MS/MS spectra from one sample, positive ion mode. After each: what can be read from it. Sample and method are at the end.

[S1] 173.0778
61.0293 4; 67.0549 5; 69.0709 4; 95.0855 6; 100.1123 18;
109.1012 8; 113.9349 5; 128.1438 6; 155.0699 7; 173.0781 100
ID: Best ion formula, uncertain: C6H14NaO4+. tR 10.1 min.

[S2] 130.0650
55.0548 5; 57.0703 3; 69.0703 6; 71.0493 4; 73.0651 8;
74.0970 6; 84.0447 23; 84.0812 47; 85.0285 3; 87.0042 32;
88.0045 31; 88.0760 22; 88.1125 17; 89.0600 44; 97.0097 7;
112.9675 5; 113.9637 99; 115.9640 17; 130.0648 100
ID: Best ion formula, uncertain: C9H8N+. The call may need more than this one scan. Much of the strong signal is not assigned to this ion. tR 10.2 min.

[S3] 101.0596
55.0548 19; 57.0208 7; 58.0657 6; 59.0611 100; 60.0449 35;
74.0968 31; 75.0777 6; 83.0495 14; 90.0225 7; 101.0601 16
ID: The ion is C5H9O2+. Much of the strong signal is not assigned to this ion. tR 10.2 min.

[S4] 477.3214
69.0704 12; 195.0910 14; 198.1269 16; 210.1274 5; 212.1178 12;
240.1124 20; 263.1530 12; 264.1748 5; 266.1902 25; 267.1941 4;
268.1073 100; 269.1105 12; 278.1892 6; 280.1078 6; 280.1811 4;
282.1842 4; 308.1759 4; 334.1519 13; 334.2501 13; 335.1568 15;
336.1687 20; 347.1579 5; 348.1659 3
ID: Best ion formula, uncertain: C29H41N4O2+. tR 10.2 min.
Annotated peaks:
69.0704 = C5H9+
195.0910 = C13H11N2+
198.1269 = C14H16N+
210.1274 = C15H16N+
212.1178 = C13H14N3+
240.1124 = C14H14N3O+
264.1748 = C19H22N+
266.1902 = C19H24N+
268.1073 = C15H14N3O2+
278.1892 = C20H24N+
280.1078 = C16H14N3O2+
280.1811 = C18H22N3+
282.1842 = C19H24NO+
334.2501 = C19H32N3O2+

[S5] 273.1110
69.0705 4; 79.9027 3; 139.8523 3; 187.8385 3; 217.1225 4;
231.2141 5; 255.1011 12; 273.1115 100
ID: Best ion formula, uncertain: C16H17O4+. tR 10.2 min.
Annotated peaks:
69.0705 = C5H9+
217.1225 = C14H17O2+ (C2O2 lost)
255.1011 = C16H15O3+ (H2O lost)
273.1115 = C16H17O4+ precursor

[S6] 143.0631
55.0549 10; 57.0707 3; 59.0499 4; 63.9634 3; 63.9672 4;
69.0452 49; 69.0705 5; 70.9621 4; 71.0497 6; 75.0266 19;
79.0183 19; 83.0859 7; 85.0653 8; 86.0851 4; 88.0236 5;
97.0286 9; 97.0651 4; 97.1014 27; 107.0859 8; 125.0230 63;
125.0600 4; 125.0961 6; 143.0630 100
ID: Best ion formula, uncertain: C6H11N2S+. The call may need more than this one scan. tR 10.2 min.

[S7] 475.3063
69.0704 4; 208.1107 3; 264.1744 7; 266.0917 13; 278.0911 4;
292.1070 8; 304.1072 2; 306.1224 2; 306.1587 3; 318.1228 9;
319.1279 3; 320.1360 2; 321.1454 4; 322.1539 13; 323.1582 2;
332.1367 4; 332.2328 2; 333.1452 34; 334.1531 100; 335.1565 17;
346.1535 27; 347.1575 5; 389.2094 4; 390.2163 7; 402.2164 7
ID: Likely formula C29H35N3O2 ([M+NH4]+, ion C29H39N4O2+). tR 10.2 min.

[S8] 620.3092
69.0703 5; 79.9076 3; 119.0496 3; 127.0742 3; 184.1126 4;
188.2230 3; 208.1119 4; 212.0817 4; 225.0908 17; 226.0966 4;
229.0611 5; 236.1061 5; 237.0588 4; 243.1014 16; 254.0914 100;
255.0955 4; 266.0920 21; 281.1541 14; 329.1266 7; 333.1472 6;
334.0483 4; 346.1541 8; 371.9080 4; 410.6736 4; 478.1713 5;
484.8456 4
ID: [M+H]+ of C38H41N3O5; a weak lead is C=CC(C)(C)c1[nH]c2ccccc2c1C=C1NC(=O)C2(CC(C)C=CC2C=Cc2c(O)cc(CC=C(C)C)c(O)c2C=O)NC1=O or something close to it. tR 10.3 min.
Annotated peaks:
69.0703 = C5H9+
225.0908 = C15H13O2+
229.0611 = C12H9N2O3+
236.1061 = C16H14NO+
243.1014 = C15H15O3+
254.0914 = C14H12N3O2+
266.0920 = C15H12N3O2+
281.1541 = C19H21O2+
346.1541 = C21H20N3O2+
Ranked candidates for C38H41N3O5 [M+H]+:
C=CC(C)(C)c1[nH]c2ccccc2c1C=C1NC(=O)C2(CC(C)C=CC2C=Cc2c(O)cc(CC=C(C)C)c(O)c2C=O)NC1=O 39%
C=CC(C)(C)c1[nH]c2ccccc2c1C=C1NC(=O)C2(CC(C=Cc3c(O)cc(CC=C(C)C)c(O)c3C=O)C=CC2C)NC1=O 18%
none of these 43%

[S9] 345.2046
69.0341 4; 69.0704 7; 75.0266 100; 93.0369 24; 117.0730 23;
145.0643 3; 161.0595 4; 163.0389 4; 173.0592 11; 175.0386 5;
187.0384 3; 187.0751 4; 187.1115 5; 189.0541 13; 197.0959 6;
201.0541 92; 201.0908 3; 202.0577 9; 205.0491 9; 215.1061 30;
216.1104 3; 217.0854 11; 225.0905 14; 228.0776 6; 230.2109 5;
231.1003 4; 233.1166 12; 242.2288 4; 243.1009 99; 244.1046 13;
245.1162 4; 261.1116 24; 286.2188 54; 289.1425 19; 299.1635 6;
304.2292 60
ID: Likely formula C21H28O4 ([M+H]+, ion C21H29O4+). tR 10.3 min.
Annotated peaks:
69.0704 = C5H9+
161.0595 = C10H9O2+
173.0592 = C11H9O2+
175.0386 = C10H7O3+
187.1115 = C13H15O+
189.0541 = C11H9O3+
197.0959 = C14H13O+
201.0541 = C12H9O3+
205.0491 = C11H9O4+
215.1061 = C14H15O2+
217.0854 = C13H13O3+
233.1166 = C14H17O3+
243.1009 = C15H15O3+
245.1162 = C15H17O3+
261.1116 = C15H17O4+ (C6H12 lost)
289.1425 = C17H21O4+ (C4H8 lost)
299.1635 = C19H23O3+ (C2H6O lost)

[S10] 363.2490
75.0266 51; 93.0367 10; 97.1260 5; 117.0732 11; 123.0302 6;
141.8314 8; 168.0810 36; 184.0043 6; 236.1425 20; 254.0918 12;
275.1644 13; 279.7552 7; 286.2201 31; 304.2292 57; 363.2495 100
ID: Best ion formula, uncertain: C20H36NaO4+. This ion alone may not settle the call. Much of the strong signal is not assigned to this ion. tR 10.3 min.

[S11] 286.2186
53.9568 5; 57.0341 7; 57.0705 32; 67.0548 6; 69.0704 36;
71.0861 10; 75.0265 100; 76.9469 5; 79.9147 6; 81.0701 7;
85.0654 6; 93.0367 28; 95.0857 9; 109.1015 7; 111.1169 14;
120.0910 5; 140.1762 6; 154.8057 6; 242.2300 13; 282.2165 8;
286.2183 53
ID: Candidate ion formulas, none certain: C16H32NOS+, score 0.79. Top candidate: [M+H]+ of C16H31NOS. Assuming C16H32NOS+: fragments: 111.1169 C8H15+, 109.1015 C8H13+, 95.0857 C7H11+, 93.0367 C3H9OS+, 85.0654 C5H9O+, 81.0701 C6H9+, 75.0265 C3H7S+, 71.0861 C5H11+, 69.0704 C5H9+, 67.0548 C5H7+, 57.0705 C4H9+, 57.0341 C3H5O+. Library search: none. tR 10.3 min.

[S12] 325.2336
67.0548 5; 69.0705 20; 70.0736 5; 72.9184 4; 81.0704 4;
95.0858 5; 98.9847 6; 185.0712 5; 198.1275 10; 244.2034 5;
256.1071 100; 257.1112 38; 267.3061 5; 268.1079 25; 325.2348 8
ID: The ion is C17H34NaO4+. This ion alone may not settle the call. Much of the strong signal is not assigned to this ion. tR 10.3 min.

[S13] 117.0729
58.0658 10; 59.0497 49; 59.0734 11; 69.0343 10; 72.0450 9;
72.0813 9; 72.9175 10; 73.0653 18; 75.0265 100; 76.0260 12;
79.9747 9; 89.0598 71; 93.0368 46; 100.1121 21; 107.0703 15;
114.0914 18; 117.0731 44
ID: Mass differences fit C3H6 to 75.0265. Formula: undetermined. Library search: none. tR 10.4 min.

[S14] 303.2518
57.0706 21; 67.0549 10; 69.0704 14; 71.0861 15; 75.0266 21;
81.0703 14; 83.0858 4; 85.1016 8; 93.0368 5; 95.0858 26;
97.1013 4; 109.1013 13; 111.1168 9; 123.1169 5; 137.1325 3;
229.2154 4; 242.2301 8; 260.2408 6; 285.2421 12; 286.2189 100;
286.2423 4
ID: The ion is C17H35O4+. Class: Glycerolipids. tR 10.4 min.
Annotated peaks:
57.0706 = C4H9+
67.0549 = C5H7+
69.0704 = C5H9+
71.0861 = C5H11+
81.0703 = C6H9+
83.0858 = C6H11+
85.1016 = C6H13+
95.0858 = C7H11+
97.1013 = C7H13+
109.1013 = C8H13+
111.1168 = C8H15+
123.1169 = C9H15+
285.2421 = C17H33O3+ (H2O lost)

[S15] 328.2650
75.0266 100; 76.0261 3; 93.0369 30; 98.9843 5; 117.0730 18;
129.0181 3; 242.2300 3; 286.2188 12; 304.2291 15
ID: Mass differences fit C3H6 to 286.2188. Candidate ion formulas, none certain: C19H38NOS+, score 0.31. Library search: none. tR 10.4 min.

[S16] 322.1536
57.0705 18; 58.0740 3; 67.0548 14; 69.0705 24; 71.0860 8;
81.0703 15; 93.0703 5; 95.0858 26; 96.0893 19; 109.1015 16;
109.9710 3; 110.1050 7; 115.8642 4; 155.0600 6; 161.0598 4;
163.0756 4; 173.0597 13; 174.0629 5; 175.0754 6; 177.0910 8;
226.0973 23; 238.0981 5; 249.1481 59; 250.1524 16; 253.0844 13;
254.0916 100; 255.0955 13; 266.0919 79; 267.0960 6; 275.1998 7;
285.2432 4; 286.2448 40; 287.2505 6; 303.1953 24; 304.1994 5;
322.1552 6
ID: Best ion formula, uncertain: C19H20N3O2+. A better scan would help confirm this. tR 10.4 min.
Annotated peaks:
57.0705 = C4H9+
67.0548 = C5H7+
69.0705 = C5H9+
71.0860 = C5H11+
81.0703 = C6H9+
93.0703 = C7H9+
95.0858 = C7H11+
109.1015 = C8H13+
155.0600 = C10H7N2+
161.0598 = C10H9O2+
163.0756 = C10H11O2+
173.0597 = C11H9O2+
175.0754 = C11H11O2+
177.0910 = C11H13O2+
226.0973 = C13H12N3O+ (C6H8O lost)
238.0981 = C14H12N3O+ (C5H8O lost)
253.0844 = C14H11N3O2+•
254.0916 = C14H12N3O2+ (C5H8 lost)
266.0919 = C15H12N3O2+ (C4H8 lost)
322.1552 = C19H20N3O2+ precursor
Ranked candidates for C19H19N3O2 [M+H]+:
C=CC(C)(C)c1[nH]c2ccccc2c1C=c1nc(O)c(=C)[nH]c1=O 26%
CC(C)=CCc1cccc2c3c([nH]c12)-c1nc(O)cc(=O)n1CC3 (in silico) 3%
none of these 71%

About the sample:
The study covers: Bacteria, Fungi
MS platform: Q Exactive Plus
Sample: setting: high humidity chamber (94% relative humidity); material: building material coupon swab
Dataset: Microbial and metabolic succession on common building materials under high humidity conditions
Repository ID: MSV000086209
